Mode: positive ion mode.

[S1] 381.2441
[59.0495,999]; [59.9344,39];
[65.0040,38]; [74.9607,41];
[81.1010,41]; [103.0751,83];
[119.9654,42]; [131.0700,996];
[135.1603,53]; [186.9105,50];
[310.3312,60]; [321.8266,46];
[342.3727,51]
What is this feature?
Low-mass fragments fit 131.0700 C6H11O3+, 103.0751 C5H11O2+, 59.0495 C3H7O+. Ranked ion formulas (unconfirmed): C22H37O3S+ 0.10. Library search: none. Observed at 3.9 min.

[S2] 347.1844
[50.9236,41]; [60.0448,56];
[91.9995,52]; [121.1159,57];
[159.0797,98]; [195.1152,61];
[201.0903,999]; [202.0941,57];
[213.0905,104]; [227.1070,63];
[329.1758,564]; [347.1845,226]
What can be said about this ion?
C20H27O5+; most likely C20H26O5 as [M+H]+. No structure assigned. Likely class: Prenol lipids. A better scan would help confirm this. (p = 0.93). Observed at 4.0 min.
Annotated peaks: m/z 159.0797 C11H11O+; m/z 201.0903 C13H13O2+; m/z 213.0905 C14H13O2+; m/z 227.1070 C15H15O2+; m/z 347.1845 precursor

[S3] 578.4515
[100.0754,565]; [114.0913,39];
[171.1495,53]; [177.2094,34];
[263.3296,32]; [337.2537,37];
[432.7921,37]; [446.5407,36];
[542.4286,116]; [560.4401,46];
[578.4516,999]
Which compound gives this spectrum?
Likely N-acetyl-spermidine-CA, CC(=O)NCCCCNCCCNC(=O)CCC(C)C1CCC2C3C(O)CC4CC(O)CCC4(C)C3CC(O)C12C or a close isomer (C33H59N3O5, [M+H]+). (p = 0.86). Observed at 4.1 min.
Possible structures for C33H59N3O5 [M+H]+ (probability): CC(=O)NCCCCNCCCNC(=O)CCC(C)C1CCC2C3C(O)C(O)C4CC(O)CCC4(C)C3CCC12C: 0.25; N-acetyl-spermidine-CA, CC(=O)NCCCCNCCCNC(=O)CCC(C)C1CCC2C3C(O)CC4CC(O)CCC4(C)C3CC(O)C12C: 0.17; CC(=O)NCCCNCCCCNC(=O)CCC(C)C1CCC2C3C(O)CC4CC(O)CCC4(C)C3CC(O)C12C (in silico): 0.10; not listed: 0.48
Annotated peaks: m/z 100.0754 C5H10NO+; m/z 114.0913 C6H12NO+; m/z 171.1495 C9H19N2O+; m/z 542.4286 C33H56N3O3+; m/z 560.4401 C33H58N3O4+; m/z 578.4516 precursor

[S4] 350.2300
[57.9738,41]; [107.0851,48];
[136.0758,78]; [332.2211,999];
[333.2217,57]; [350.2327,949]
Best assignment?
Best ion formula, uncertain: C20H32NO4+. A better scan would help confirm this. (p = 0.86). Observed at 4.1 min.
Possible structures for C20H31NO4 [M+H]+ (probability): 20-nitroicosa-5,8,11,14-tetraenoic acid, O=C(O)CCCC=CCC=CCC=CCC=CCCCCC[N+](=O)[O-]: 0.10; 11-hydroxy-12-nitroicosa-5,8,14,17-tetraenal, CCC=CCC=CCC(C(O)CC=CCC=CCCCC=O)[N+](=O)[O-]: 0.05; not listed: 0.85
Annotated peaks: m/z 107.0851 C8H11+; m/z 136.0758 C8H10NO+; m/z 332.2211 C20H30NO3+; m/z 350.2327 precursor

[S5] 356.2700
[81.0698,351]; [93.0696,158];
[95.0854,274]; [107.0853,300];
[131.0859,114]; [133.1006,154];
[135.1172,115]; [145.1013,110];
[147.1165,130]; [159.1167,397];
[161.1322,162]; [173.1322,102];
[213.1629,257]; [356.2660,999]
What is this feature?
Low-mass fragments fit 173.1322 C13H17+, 161.1322 C12H17+, 159.1167 C12H15+, 147.1165 C11H15+, 145.1013 C11H13+, 135.1172 C10H15+, 133.1006 C10H13+, 131.0859 C10H11+, 107.0853 C8H11+, 95.0854 C7H11+, 93.0696 C7H9+, 81.0698 C6H9+. Formula: undetermined. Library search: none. Observed at 4.2 min.

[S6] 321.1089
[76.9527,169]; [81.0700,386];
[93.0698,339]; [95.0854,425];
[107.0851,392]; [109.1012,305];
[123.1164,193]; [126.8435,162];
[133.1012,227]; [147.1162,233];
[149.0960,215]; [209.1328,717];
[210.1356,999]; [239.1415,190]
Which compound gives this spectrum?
Ion formula C18H18NaO4+; adduct and structure open. This ion alone may not settle the call. (p = 0.96). Observed at 4.3 min.
Annotated peaks: m/z 81.0700 C6H9+; m/z 93.0698 C7H9+; m/z 95.0854 C7H11+; m/z 107.0851 C8H11+; m/z 109.1012 C8H13+; m/z 133.1012 C10H13+; m/z 147.1162 C11H15+; m/z 149.0960 C10H13O+; m/z 209.1328 C16H17+

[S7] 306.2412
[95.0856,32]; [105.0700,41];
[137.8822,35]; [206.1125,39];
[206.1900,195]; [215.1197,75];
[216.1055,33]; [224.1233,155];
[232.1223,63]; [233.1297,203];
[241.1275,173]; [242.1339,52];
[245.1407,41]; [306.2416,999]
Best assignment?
Ion formula C19H32NO2+; adduct and structure open. A better scan would help confirm this. Observed at 4.6 min.

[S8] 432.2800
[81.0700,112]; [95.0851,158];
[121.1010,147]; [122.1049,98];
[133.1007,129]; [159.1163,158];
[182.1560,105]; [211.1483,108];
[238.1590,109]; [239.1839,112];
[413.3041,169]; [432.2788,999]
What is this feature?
Best ion formula, uncertain: C24H40NaO5+. What was isolated is the M+1 isotope of that ion. (p = 0.62). Observed at 4.6 min.

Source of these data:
Source: Mus musculus
Mass spectrometer: Q Exactive
Sleep: sleep deprivation
Material: stool
Treatment: BBS (control)
Latitude and longitude as deposited: 42.06 N, 87.67 W
Method: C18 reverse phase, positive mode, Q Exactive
Time: surgery
Extract: methanol-water (1:1)
Strain: C57BL/6N
Data set: ONR Primary - Stool
